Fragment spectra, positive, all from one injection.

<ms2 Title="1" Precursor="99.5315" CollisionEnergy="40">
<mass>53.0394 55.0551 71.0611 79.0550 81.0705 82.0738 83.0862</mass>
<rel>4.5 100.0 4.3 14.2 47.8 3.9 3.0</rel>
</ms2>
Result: Unknown. The spectrum may be mixed. It comes off at 453 s.

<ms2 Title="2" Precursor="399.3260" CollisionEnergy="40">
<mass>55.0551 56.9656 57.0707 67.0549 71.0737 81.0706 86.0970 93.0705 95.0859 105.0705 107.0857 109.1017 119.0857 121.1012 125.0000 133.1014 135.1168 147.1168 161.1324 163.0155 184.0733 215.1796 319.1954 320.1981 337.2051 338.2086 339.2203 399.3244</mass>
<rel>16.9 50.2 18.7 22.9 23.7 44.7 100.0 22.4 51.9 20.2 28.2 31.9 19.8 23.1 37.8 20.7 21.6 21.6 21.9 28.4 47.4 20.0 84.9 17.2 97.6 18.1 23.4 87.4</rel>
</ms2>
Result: Fragments with one fitting formula: 95.0859 C7H11+, 86.0970 C5H12N+, 81.0706 C6H9+. The spectrum may be mixed. It comes off at 456 s.

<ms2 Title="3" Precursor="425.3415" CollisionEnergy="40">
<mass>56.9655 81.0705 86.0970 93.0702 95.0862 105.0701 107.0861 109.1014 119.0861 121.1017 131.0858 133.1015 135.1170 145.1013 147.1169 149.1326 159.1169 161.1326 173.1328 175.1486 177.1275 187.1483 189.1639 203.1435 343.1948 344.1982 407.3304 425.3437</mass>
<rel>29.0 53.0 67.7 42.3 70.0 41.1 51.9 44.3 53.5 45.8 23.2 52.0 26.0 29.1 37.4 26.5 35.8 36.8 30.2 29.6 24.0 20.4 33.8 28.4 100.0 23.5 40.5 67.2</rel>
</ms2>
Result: Fragments with one fitting formula: 119.0861 C9H11+, 95.0862 C7H11+, 86.0970 C5H12N+. Possible markers: 86.0970 (leucine or isoleucine immonium). It comes off at 460 s.

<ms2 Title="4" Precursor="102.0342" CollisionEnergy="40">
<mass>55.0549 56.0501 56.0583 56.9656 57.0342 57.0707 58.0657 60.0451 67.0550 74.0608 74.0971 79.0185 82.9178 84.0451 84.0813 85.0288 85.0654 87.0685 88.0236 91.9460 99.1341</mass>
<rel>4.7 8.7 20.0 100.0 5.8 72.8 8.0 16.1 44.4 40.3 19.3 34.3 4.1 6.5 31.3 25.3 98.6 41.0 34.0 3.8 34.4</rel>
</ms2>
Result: No annotation. It comes off at 460 s.

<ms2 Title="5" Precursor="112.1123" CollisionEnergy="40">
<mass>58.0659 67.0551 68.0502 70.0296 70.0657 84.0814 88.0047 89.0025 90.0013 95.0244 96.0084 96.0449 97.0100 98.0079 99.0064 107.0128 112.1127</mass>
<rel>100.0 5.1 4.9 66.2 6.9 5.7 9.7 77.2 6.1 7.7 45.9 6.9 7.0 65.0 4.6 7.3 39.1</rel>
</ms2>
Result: Tentative composition C7H14N+. A better scan would help confirm this. Some main peaks are unassigned, so the spectrum may be mixed. The spectrum may be mixed. It comes off at 461 s.

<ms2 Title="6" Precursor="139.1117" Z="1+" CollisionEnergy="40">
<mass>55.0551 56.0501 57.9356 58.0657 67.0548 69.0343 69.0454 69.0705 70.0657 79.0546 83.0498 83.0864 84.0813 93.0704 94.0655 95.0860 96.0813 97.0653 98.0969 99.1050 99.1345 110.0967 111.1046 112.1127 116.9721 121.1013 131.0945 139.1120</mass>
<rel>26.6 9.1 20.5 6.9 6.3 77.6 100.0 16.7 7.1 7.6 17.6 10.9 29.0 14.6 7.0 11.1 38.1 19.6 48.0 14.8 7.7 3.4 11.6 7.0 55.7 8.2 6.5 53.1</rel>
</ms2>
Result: Fragments with one fitting formula: 98.0969 C6H12N+, 69.0454 C3H5N2+, 69.0343 C4H5O+. The spectrum may be mixed. It comes off at 461 s.

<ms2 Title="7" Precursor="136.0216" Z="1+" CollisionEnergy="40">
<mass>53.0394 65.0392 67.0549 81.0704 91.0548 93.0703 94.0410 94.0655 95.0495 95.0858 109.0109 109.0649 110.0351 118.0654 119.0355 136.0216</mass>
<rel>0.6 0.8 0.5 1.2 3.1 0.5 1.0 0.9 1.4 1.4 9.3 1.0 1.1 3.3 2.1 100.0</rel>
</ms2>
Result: Assigned ions: 109.0109 C6H5S+, 65.0392 C5H5+. The ion is C7H6NS+. It comes off at 464 s.

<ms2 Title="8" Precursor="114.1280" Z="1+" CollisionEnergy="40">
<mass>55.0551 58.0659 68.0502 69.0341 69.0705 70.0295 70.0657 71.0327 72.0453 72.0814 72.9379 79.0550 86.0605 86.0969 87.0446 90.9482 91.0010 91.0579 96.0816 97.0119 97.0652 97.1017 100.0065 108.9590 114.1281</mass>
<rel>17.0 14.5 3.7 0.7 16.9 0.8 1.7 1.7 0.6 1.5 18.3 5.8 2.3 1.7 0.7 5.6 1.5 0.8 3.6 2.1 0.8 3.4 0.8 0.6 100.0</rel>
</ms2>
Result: Tentative composition C7H16N+. The call may need more than this one scan. Confidence 0.84. It comes off at 466 s.

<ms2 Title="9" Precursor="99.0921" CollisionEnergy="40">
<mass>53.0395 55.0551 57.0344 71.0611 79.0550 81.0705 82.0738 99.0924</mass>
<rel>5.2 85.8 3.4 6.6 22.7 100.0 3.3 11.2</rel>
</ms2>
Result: Fragments with one fitting formula: 71.0611 C3H7N2+, 55.0551 C4H7+, 53.0395 C4H5+. The spectrum may be mixed. It comes off at 468 s.

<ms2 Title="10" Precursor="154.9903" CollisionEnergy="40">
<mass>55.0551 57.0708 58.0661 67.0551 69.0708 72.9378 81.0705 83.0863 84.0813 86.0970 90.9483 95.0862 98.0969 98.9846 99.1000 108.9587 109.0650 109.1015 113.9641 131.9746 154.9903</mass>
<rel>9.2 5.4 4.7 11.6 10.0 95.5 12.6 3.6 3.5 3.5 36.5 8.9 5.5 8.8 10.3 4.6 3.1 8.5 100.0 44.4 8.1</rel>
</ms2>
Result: Not annotated. It comes off at 471 s.

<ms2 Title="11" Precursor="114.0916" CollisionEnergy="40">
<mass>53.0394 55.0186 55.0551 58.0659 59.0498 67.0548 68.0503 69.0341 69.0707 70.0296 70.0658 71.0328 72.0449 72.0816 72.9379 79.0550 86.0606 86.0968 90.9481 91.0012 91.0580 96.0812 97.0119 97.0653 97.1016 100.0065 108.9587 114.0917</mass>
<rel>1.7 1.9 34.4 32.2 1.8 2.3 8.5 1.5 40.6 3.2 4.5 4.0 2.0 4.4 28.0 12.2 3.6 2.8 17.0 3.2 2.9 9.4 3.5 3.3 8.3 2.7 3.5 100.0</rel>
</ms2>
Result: Main product ions: 69.0707 C5H9+, 58.0659 C3H8N+, 55.0551 C4H7+. Likely formula C6H11NO ([M+H]+, ion C6H12NO+). Confidence 0.78. The spectrum may be mixed. It comes off at 473 s.
Possible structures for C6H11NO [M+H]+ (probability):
  Caprolactam, OC1=NCCCCC1, p=0.35
  not listed, p=0.65

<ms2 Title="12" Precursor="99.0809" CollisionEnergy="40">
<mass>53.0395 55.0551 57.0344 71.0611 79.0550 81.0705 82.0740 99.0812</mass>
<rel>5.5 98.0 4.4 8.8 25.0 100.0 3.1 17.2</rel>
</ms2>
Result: Likely formula C6H10O ([M+H]+, ion C6H11O+). Confidence 0.73. The spectrum may be mixed. It comes off at 474 s.
Possible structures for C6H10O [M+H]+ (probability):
  Mesityl oxide, CC(=O)C=C(C)C, p=0.41
  2-Methyl-2-pentenal, CCC=C(C)C=O, p=0.05
  4-Methyl-2-pentenal, CC(C)C=CC=O, p=0.03
  not listed, p=0.51

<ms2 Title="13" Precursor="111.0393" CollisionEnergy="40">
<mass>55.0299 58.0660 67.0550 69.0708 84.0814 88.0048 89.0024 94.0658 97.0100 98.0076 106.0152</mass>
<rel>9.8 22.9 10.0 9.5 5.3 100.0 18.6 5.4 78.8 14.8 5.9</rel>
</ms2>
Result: Unassigned. The spectrum may be mixed. It comes off at 476 s.

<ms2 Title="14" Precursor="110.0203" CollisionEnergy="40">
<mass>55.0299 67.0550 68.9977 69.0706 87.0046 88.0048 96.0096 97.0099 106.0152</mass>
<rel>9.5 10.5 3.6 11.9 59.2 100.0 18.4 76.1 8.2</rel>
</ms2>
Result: No confident match or formula. It comes off at 479 s.

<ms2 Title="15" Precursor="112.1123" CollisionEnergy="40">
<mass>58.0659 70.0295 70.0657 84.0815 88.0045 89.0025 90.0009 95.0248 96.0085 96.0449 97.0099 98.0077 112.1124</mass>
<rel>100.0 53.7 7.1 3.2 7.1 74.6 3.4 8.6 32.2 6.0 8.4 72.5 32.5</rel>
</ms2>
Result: Tentative composition C7H14N+. A better scan would help confirm this. Some main peaks are unassigned, so the spectrum may be mixed. The spectrum may be mixed. It comes off at 483 s.

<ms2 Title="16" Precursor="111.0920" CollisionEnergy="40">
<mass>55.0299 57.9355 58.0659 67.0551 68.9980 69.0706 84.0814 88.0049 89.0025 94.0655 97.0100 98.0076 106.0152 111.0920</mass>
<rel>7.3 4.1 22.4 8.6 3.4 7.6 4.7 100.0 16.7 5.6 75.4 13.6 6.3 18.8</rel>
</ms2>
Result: Tentative composition C6H11N2+. The call may need more than this one scan. Some main peaks are unassigned, so the spectrum may be mixed. The spectrum may be mixed. It comes off at 484 s.

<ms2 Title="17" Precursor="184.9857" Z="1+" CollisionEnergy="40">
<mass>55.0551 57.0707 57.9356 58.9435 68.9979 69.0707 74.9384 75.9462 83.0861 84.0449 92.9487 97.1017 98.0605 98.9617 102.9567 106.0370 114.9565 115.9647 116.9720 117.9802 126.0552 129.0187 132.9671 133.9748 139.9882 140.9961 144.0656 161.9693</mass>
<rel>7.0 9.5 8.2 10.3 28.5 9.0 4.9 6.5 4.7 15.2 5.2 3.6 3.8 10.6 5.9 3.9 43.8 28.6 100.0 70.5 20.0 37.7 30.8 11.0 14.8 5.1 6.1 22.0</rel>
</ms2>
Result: Likely inorganic or metal-containing ion. Confidence 0.80. It comes off at 485 s.

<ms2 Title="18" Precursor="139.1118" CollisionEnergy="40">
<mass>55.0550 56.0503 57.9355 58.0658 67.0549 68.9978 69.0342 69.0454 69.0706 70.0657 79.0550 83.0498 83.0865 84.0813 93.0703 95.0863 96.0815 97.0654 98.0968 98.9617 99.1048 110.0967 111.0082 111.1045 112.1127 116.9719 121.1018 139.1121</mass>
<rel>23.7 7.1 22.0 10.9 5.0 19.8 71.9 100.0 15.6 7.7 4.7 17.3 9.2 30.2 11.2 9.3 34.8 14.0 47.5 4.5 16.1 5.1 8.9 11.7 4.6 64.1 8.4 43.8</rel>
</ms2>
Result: Fragments with one fitting formula: 98.0968 C6H12N+, 69.0454 C3H5N2+, 69.0342 C4H5O+. The spectrum may be mixed. It comes off at 485 s.

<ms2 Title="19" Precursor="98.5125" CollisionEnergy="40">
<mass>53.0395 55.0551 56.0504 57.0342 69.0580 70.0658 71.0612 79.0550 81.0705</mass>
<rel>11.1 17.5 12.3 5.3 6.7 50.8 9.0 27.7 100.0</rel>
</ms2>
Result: No annotation. The spectrum may be mixed. It comes off at 486 s.

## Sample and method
Organism: Mus musculus
MS platform: ABI Sciex 5600 TripleTOF
Material: Feces
Treatment: ovariectomy plus saline injection
Sample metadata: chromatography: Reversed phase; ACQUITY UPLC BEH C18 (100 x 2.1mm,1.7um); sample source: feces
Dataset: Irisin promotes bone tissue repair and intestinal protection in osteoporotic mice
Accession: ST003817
